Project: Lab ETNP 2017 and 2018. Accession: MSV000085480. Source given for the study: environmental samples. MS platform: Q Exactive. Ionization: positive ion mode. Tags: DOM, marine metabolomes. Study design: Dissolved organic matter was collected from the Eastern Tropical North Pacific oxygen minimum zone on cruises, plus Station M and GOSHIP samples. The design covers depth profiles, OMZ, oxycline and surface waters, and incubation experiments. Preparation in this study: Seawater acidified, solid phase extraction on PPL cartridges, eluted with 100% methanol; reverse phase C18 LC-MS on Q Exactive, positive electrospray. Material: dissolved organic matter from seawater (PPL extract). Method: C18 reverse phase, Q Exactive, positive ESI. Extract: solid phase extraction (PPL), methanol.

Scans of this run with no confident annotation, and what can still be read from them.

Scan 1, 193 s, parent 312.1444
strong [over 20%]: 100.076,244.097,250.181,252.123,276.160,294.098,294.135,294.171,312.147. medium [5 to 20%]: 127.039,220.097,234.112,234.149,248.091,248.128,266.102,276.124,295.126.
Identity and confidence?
C15H22NO6+; most likely C15H21NO6 as [M+H]+. No structure assigned. Estimated probability 0.85.
Candidates for C15H21NO6 [M+H]+, with the chance of each: Domoic acid, CC(=CC=CC(C)C(=O)O)C1CNC(C(=O)O)C1CC(=O)O 0.27; not listed 0.73
Annotated peaks: 100.076 C5H10NO+; 127.039 C6H7O3+; 220.097 C12H14NO3+; 234.112 C13H16NO3+; 234.149 C14H20NO2+; 244.097 C14H14NO3+; 248.091 C13H14NO4+; 248.128 C14H18NO3+; 252.123 C13H18NO4+; 276.124 C15H18NO4+; 312.147 C15H22NO6+ (precursor)

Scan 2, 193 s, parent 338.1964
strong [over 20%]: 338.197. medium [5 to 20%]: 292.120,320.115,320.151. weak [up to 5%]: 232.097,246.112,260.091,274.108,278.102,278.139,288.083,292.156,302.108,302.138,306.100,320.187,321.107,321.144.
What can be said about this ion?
Tentative composition C18H28NO5+. This ion alone may not settle the call.

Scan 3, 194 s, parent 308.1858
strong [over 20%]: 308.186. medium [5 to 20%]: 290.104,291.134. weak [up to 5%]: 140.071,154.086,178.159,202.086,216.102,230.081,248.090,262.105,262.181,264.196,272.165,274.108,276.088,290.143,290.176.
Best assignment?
Ion formula C17H26NO4+; adduct and structure open. This scan alone may not settle the call.

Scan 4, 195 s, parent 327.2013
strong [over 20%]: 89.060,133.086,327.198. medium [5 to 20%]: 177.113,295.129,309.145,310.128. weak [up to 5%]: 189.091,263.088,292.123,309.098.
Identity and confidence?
Tentatively heptaethylene glycol, OCCOCCOCCOCCOCCOCCOCCO or a related isomer (C14H30O8, [M+H]+). Estimated probability 0.70.
Candidates for C14H30O8 [M+H]+, with the chance of each: heptaethylene glycol, OCCOCCOCCOCCOCCOCCOCCO 0.14; not listed 0.86
Annotated peaks: 89.060 C4H9O2+; 133.086 C6H13O3+; 177.113 C8H17O4+; 327.198 C14H31O8+ (precursor)

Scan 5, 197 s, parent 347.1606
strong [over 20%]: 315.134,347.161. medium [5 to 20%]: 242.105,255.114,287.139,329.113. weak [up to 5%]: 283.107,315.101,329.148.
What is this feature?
Tentatively COc1cc(-c2nc3c(n2O)C(=O)CC(C)(C)C3)cc(OC)c1OC or a related isomer (C18H22N2O5, [M+H]+). Estimated probability 0.51.
Annotated peaks: 255.114 C15H15N2O2+; 283.107 C16H15N2O3+; 287.139 C16H19N2O3+; 315.134 C17H19N2O4+; 347.161 C18H23N2O5+ (precursor)

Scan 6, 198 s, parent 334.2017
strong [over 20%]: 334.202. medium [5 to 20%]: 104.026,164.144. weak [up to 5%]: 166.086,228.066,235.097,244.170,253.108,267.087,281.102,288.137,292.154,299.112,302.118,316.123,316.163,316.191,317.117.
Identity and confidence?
Tentative composition C19H28NO4+. This scan alone may not settle the call. Estimated probability 0.82.
Annotated peaks: 104.026 C7H4O+•; 164.144 C11H18N+; 166.086 C9H12NO2+; 235.097 C13H15O4+; 244.170 C16H22NO+; 288.137 C17H20O4+•; 292.154 C16H22NO4+; 316.191 C19H26NO3+; 334.202 C19H28NO4+ (precursor)

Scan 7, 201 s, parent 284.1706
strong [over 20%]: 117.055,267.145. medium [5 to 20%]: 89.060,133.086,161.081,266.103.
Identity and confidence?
[M+NH4]+ of C11H22O7; best candidate, uncertain: COC(=O)COCCOCCOCCOCCO. Estimated probability 0.67.
Candidates for C11H22O7 [M+NH4]+, with the chance of each: COC(=O)COCCOCCOCCOCCO 0.67; not listed 0.33
Annotated peaks: 89.060 C4H9O2+; 117.055 C5H9O3+; 133.086 C6H13O3+; 267.145 C11H23O7+

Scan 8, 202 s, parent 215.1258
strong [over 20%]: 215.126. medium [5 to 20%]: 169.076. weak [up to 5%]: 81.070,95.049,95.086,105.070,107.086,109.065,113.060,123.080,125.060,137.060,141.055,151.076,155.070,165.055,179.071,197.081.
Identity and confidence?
Tentative composition C9H20NaO4+. This ion alone may not settle the call.

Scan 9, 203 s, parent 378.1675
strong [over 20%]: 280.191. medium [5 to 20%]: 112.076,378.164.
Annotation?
Mass differences fit H3PO4 to 280.191. Small ions: 112.076 C6H10NO+. Tentative formulas, best first: C16H29NO7P+ 0.10. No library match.

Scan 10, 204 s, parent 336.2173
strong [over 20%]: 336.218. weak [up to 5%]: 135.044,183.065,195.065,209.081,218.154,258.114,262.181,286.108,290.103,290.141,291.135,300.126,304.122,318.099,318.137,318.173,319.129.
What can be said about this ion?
No confident formula. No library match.

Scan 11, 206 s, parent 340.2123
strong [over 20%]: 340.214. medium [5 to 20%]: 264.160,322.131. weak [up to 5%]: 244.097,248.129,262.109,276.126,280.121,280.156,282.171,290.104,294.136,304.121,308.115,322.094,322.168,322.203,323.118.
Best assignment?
Tentative composition C18H30NO5+. This ion alone may not settle the call.

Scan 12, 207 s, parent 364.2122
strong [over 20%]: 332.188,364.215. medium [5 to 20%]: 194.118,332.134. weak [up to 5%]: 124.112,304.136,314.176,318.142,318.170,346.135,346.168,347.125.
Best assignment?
C20H30NO5+; most likely C20H29NO5 as [M+H]+. No structure assigned.

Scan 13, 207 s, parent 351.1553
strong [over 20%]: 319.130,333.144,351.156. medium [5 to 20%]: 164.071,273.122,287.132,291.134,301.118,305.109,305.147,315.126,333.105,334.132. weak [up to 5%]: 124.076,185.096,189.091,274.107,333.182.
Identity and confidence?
Tentative composition C17H23N2O6+. Estimated probability 0.85.
Annotated peaks: 124.076 C7H10NO+; 164.071 C9H10NO2+; 185.096 C13H13O+; 189.091 C12H13O2+; 273.122 C12H19NO6+•; 274.107 C15H16NO4+; 291.134 C15H19N2O4+; 301.118 C16H17N2O4+; 319.130 C16H19N2O5+; 333.144 C17H21N2O5+; 351.156 C17H23N2O6+ (precursor)

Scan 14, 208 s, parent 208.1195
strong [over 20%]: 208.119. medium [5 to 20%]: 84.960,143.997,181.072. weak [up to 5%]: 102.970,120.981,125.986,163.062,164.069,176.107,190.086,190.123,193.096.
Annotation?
Ion formula C9H14N5O+; adduct and structure open. This ion alone may not settle the call.

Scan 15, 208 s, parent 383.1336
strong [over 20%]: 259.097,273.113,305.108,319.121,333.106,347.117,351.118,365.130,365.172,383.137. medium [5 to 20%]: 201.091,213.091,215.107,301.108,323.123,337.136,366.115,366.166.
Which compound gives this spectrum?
No confident formula. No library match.

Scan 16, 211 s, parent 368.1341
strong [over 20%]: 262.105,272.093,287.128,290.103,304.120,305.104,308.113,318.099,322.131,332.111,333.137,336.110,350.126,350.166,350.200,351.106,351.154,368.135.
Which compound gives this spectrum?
Tentative composition C17H22NO8+.

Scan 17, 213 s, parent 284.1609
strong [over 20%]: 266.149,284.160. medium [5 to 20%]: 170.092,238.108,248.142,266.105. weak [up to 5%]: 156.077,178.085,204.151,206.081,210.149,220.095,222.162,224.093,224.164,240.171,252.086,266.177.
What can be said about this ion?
Tentative composition C13H22N3O4+. Estimated probability 0.85.
Annotated peaks: 156.077 C6H10N3O2+; 170.092 C7H12N3O2+; 206.081 C11H12NO3+; 210.149 C12H20NO2+; 224.093 C11H14NO4+; 238.108 C12H16NO4+; 240.171 C12H22N3O2+; 266.149 C13H20N3O3+; 284.160 C13H22N3O4+ (precursor)

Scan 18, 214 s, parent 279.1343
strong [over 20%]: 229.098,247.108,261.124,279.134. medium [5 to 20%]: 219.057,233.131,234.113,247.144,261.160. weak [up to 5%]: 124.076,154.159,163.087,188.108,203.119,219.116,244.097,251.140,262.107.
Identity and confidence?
Ion formula C14H19N2O4+; adduct and structure open. This scan alone may not settle the call. Estimated probability 0.93.
Annotated peaks: 124.076 C7H10NO+; 163.087 C9H11N2O+; 203.119 C12H15N2O+; 229.098 C13H13N2O2+; 234.113 C13H16NO3+; 244.097 C14H14NO3+; 247.108 C13H15N2O3+; 251.140 C13H19N2O3+; 261.124 C14H17N2O3+; 262.107 C14H16NO4+; 279.134 C14H19N2O4+ (precursor)

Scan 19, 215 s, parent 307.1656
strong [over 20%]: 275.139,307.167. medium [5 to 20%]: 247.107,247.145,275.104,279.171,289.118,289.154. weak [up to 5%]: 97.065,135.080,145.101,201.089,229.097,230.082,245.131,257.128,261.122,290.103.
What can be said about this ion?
Tentative composition C16H23N2O4+. Estimated probability 0.75.
Annotated peaks: 97.065 C6H9O+; 135.080 C9H11O+; 145.101 C11H13+; 229.097 C13H13N2O2+; 230.082 C13H12NO3+; 247.107 C13H15N2O3+; 247.145 C14H19N2O2+; 257.128 C15H17N2O2+; 275.139 C15H19N2O3+; 279.171 C15H23N2O3+; 289.154 C16H21N2O3+; 307.167 C16H23N2O4+ (precursor)

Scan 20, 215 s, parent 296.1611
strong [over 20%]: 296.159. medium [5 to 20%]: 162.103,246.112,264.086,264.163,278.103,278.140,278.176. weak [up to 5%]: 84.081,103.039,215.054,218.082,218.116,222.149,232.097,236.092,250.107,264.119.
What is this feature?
Small ions: 162.103 C9H12N3+, 103.039 C4H7O3+, 84.081 C5H10N+. No confident formula. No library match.

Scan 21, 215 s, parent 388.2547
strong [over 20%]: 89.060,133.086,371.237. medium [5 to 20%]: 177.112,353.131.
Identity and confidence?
Likely Octaethylene glycol, OCCOCCOCCOCCOCCOCCOCCOCCO (C16H34O9, [M+NH4]+). Estimated probability 0.87.
Candidates for C16H34O9 [M+NH4]+, with the chance of each: Octaethylene glycol, OCCOCCOCCOCCOCCOCCOCCOCCO 0.87; not listed 0.13
Annotated peaks: 89.060 C4H9O2+ (piece *CCOCCO); 133.086 C6H13O3+ (piece *CCOCCOCCO); 177.112 C8H17O4+ (piece *CCOCCOCCOCCO)

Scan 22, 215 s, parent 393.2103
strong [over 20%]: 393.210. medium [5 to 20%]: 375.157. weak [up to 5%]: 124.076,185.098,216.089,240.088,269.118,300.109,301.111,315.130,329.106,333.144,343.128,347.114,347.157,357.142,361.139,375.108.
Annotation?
Tentative composition C16H34NaO9+. This ion alone may not settle the call.

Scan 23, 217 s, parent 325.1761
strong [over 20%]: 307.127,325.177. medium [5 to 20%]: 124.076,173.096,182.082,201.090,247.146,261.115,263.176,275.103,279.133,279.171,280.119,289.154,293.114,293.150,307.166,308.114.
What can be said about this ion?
Tentative composition C16H25N2O5+. This scan alone may not settle the call. Estimated probability 0.89.
Annotated peaks: 124.076 C7H10NO+; 173.096 C12H13O+; 182.082 C9H12NO3+; 263.176 C15H23N2O2+; 279.171 C15H23N2O3+; 280.119 C14H18NO5+; 293.150 C15H21N2O4+; 307.166 C16H23N2O4+; 325.177 C16H25N2O5+ (precursor)

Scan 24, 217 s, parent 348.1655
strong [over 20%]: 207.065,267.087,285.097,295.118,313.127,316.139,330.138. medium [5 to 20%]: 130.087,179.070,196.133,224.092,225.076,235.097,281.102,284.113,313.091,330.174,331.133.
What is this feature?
Tentative composition C15H26NO8+. Estimated probability 0.88.
Annotated peaks: 179.070 C10H11O3+; 196.133 C11H18NO2+; 235.097 C13H15O4+; 267.087 C13H15O6+; 281.102 C14H17O6+; 284.113 C13H18NO6+; 285.097 C13H17O7+; 295.118 C15H19O6+; 316.139 C14H22NO7+

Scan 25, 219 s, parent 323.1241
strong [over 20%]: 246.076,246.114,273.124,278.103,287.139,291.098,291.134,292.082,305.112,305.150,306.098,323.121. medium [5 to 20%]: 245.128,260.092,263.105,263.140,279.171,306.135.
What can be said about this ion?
Ion formula C15H19N2O6+; adduct and structure open. This scan alone may not settle the call.
